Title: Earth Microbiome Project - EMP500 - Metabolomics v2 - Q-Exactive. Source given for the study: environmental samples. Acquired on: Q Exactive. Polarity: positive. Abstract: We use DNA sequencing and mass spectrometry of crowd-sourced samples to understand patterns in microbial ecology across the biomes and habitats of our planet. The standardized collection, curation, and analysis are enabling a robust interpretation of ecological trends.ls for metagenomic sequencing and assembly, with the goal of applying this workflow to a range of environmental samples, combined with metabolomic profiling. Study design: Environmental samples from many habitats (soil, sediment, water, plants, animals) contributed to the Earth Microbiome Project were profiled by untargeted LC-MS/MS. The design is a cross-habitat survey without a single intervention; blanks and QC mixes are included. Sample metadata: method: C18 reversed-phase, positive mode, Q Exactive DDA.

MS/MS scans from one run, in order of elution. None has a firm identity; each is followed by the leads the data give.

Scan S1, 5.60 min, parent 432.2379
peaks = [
    (70.0965, 46),
    (88.0680, 47),
    (107.9207, 54),
    (119.0856, 999, "C9H11+"),
    (135.0806, 279, "C9H11O+"),
    (144.0783, 65),
    (277.9935, 51)
]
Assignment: Tentative composition C24H34NO6+.

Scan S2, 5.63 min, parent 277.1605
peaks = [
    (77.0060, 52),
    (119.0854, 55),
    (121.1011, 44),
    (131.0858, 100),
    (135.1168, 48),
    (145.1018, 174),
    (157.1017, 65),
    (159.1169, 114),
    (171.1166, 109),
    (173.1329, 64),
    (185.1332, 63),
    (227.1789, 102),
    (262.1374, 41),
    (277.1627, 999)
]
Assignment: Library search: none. Formula: undetermined. By mass alone: 173.1329 C13H17+, 171.1166 C13H15+, 159.1169 C12H15+, 157.1017 C12H13+, 145.1018 C11H13+, 135.1168 C10H15+, 131.0858 C10H11+, 121.1011 C9H13+, 119.0854 C9H11+.

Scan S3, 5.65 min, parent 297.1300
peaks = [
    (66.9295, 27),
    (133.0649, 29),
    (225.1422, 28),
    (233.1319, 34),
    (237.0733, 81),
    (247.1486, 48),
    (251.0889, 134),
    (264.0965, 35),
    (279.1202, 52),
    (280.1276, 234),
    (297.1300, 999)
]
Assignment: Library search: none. Formula candidates: C19H21OS+, score 0.77. Under C19H21OS+: peaks explained: 279.1202 C19H19S+, 251.0889 C17H15S+, 247.1486 C19H19+, 237.0733 C16H13S+, 233.1319 C18H17+, 133.0649 C9H9O+. Precursor loses H2O to 279.1202, C2H6O to 251.0889.

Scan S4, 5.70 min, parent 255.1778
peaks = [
    (67.0547, 41, "C5H7+"),
    (77.0057, 66, "C2H5OS+"),
    (81.0700, 77, "C6H9+"),
    (91.0213, 30, "C3H7OS+"),
    (95.0855, 163, "C7H11+"),
    (97.1014, 37, "C7H13+"),
    (107.0860, 37, "C8H11+"),
    (109.1013, 214, "C8H13+"),
    (121.1014, 59, "C9H13+"),
    (123.1167, 125, "C9H15+"),
    (135.1171, 55, "C10H15+"),
    (149.1324, 81, "C11H17+"),
    (205.1954, 72, "C15H25+"),
    (255.1784, 999, "C15H27OS+ (precursor)")
]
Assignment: Tentative composition C15H27OS+.

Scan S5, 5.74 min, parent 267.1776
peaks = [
    (81.0702, 77, "C6H9+"),
    (95.0856, 63, "C7H11+"),
    (109.1012, 95, "C8H13+"),
    (135.1167, 111, "C10H15+"),
    (161.1319, 66, "C12H17+"),
    (217.1951, 108, "C16H25+"),
    (267.1789, 999, "C16H27OS+ (precursor)")
]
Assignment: Tentative composition C16H27OS+.
Candidates for C16H26OS [M+H]+, with the chance of each: CC1(C)CCCC2(C)C1CCC1(C)OC(=S)CC12: 0.07 | 1-ethenyl-4-(4-ethenylcyclohexyl)sulfinylcyclohexane, C=CC1CCC(S(=O)C2CCC(C=C)CC2)CC1: 0.03 | something else: 0.90

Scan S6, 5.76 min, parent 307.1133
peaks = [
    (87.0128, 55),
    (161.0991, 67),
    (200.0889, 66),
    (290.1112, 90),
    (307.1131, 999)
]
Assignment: Tentative composition C18H20NaOS+. Another ion of the same compound would help confirm this.

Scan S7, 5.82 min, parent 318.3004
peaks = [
    (56.0499, 70, "C3H6N+"),
    (57.0703, 35, "C4H9+"),
    (58.0655, 45, "C3H8N+"),
    (74.0603, 92, "C3H8NO+"),
    (88.0757, 88, "C4H10NO+"),
    (104.0256, 28),
    (109.9180, 30),
    (118.0860, 33, "C5H12NO2+"),
    (122.0812, 50, "C4H12NO3+"),
    (270.2791, 365, "C17H36NO+"),
    (277.1604, 128),
    (318.3004, 999, "C18H40NO3+ (precursor)")
]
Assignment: Tentatively N,N-bis(2-hydroxyethyl)tetradecan-1-amine oxide, CCCCCCCCCCCCCC[N+]([O-])(CCO)CCO or a related isomer (C18H39NO3, [M+H]+).
Candidates for C18H39NO3 [M+H]+, with the chance of each: N,N-bis(2-hydroxyethyl)tetradecan-1-amine oxide, CCCCCCCCCCCCCC[N+]([O-])(CCO)CCO: 0.66 | something else: 0.34

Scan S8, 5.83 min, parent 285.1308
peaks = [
    (161.9388, 37),
    (199.1456, 42),
    (211.0572, 75, "C14H11S+"),
    (212.0662, 79, "C14H12S+•"),
    (225.0731, 175, "C15H13S+"),
    (225.1300, 47),
    (238.0808, 46, "C16H14S+•"),
    (239.0889, 52, "C16H15S+"),
    (252.0961, 94, "C17H16S+•"),
    (253.1048, 50, "C17H17S+"),
    (267.1202, 138, "C18H19S+"),
    (268.1282, 215, "C18H20S+•"),
    (285.1306, 999, "C18H21OS+ (precursor)")
]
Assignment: C18H21OS+; most likely C18H20OS as [M+H]+. No structure assigned.
